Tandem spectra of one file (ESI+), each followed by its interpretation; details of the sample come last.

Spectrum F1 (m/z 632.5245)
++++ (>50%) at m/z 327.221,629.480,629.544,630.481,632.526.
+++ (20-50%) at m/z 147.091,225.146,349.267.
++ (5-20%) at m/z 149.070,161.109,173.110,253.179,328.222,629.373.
No annotation. Eluted at 621 s.

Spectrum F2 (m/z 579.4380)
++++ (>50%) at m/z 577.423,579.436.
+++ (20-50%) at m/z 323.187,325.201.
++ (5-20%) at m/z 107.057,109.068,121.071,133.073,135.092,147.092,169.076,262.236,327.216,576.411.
By mass alone: 135.092 C8H11N2+. Eluted at 627 s.

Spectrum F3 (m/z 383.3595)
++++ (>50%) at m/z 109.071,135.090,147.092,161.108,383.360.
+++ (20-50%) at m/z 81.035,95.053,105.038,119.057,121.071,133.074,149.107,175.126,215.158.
By mass alone: 149.107 C9H13N2+. Eluted at 627 s.

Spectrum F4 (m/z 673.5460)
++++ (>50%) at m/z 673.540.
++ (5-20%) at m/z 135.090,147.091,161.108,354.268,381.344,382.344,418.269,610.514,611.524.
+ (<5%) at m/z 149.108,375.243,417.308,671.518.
By mass alone: 149.108 C9H13N2+. Eluted at 628 s.

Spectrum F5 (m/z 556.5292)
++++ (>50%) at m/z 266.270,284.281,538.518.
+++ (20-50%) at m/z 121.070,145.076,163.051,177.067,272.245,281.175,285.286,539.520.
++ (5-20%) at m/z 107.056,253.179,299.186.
Losses from the precursor: H2O to 538.518. By mass alone: 145.076 C9H9N2+. Eluted at 628 s.

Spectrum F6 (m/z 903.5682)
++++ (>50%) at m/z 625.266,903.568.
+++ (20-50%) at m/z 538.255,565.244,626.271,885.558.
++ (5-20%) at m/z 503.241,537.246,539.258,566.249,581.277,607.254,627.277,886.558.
Tentatively C=Cc1c(C)c2cc3nc(c4c5nc(cc6[nH]c(cc1[nH]2)c(C)c6CC)C(C)=C5C(=O)OC4(O)C(=O)OC)C(CCC(=O)OCC=C(C)CCCC(C)CCCC(C)CCCC(C)C)C3C or a related isomer (C55H74N4O7, [M+H]+). A better scan would help confirm this. (p = 0.56). Eluted at 636 s.
Possible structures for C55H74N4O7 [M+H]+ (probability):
- C=Cc1c(C)c2cc3nc(c4c5nc(cc6[nH]c(cc1[nH]2)c(C)c6CC)C(C)=C5C(=O)OC4(O)C(=O)OC)C(CCC(=O)OCC=C(C)CCCC(C)CCCC(C)CCCC(C)C)C3C: 56%
- something else: 44%
Assigned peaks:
- 903.568 precursor
- 886.558 C55H74N4O6+•
- 625.266 C35H37N4O7+
- 607.254 C35H35N4O6+
- 581.277 C34H37N4O5+
- 565.244 C33H33N4O5+
- 538.255 C29H36N3O7+
- 537.246 C29H35N3O7+•

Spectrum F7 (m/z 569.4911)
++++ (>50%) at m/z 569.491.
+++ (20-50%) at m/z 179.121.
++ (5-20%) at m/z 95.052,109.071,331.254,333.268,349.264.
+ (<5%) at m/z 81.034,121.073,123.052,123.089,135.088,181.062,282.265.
By mass alone: 81.034 C5H5O+. Eluted at 642 s.

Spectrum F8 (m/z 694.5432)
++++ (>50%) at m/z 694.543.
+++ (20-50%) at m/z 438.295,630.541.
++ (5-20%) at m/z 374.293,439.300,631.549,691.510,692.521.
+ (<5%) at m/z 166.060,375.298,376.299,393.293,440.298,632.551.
Likely inorganic or metal-containing ion. A better scan would help confirm this. (p = 0.77). Eluted at 644 s.

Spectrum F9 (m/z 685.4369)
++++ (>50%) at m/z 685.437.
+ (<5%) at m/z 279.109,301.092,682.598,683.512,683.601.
The ion is C42H63NaO4P+. Another ion of the same compound would help confirm this. Eluted at 658 s.

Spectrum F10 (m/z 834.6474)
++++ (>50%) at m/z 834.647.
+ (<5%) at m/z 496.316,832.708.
Ion formula probably C47H89NNaO9+. Another ion of the same compound would help confirm this. Eluted at 670 s.

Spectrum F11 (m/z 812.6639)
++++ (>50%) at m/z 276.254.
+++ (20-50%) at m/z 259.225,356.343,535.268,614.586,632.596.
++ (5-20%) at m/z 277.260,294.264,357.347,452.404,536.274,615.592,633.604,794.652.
Likely the lipid HexCer 41:2;O3 (C47H89NO9, [M+H]+). (p = 0.73). Eluted at 671 s.
Assigned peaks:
- 794.652 C47H88NO8+ loss of H2O
- 632.596 C41H78NO3+ loss of C6H12O6
- 614.586 C41H76NO2+ loss of C6H14O7
- 356.343 C26H44+•
- 276.254 C15H34NO3+

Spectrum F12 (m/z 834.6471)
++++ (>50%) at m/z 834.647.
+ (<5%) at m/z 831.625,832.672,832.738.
Ion formula probably C47H89NNaO9+. Another ion of the same compound would help confirm this. Eluted at 672 s.

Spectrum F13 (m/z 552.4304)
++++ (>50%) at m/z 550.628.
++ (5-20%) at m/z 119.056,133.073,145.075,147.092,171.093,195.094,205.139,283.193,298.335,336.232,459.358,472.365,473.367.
Not annotated. Eluted at 680 s.

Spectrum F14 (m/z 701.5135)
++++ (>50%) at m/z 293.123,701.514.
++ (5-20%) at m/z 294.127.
Candidate ion formulas, none certain: C38H73N2O7S+ (93% of fragment height). Eluted at 722 s.

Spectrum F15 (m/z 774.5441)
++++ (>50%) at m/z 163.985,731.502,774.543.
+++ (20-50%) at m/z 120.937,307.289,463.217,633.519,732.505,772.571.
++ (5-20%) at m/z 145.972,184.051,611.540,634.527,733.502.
Ion formula probably C43H78NNaO7P+. Another ion of the same compound would help confirm this. Eluted at 726 s.

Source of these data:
Organism or sample type: Sarcophyton glaucum
Acquired on: maXis
Material: soft coral tissue, dried
Extract: dichloromethane-methanol (1:1)
Latitude and longitude as deposited: 7.54 N, 134.47 E
Genotype: clade D
Method: C18 reverse phase, ESI positive, maXis
Data set: Sarcophyton coral samples from Palau
